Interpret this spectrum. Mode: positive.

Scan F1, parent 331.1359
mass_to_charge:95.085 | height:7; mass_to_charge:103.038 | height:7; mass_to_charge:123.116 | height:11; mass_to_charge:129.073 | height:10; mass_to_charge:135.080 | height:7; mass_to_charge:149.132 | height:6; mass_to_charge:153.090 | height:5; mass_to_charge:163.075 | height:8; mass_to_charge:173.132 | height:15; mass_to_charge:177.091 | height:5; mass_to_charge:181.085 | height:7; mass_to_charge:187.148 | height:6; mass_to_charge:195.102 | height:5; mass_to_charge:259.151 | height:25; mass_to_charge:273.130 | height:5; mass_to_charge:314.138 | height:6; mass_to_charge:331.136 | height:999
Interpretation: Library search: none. Formula candidates: C19H23O3S+ (89% of fragment height); C13H24NaO8+ (77% of fragment height). Under C19H23O3S+: assigned ions: 273.130 C17H21OS+, 259.151 C17H23S+, 195.102 C11H15O3+, 187.148 C14H19+, 181.085 C10H13O3+, 177.091 C11H13O2+, 173.132 C13H17+, 163.075 C10H11O2+, 153.090 C9H13O2+, 149.132 C11H17+, 135.080 C9H11O+, 129.073 C7H13S+, 123.116 C9H15+, 103.038 C4H7O3+, 95.085 C7H11+. Eluted at 265 s.

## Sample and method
Source given for the study: environmental samples
Mass spectrometer: LTQ Orbitrap Elite
Material: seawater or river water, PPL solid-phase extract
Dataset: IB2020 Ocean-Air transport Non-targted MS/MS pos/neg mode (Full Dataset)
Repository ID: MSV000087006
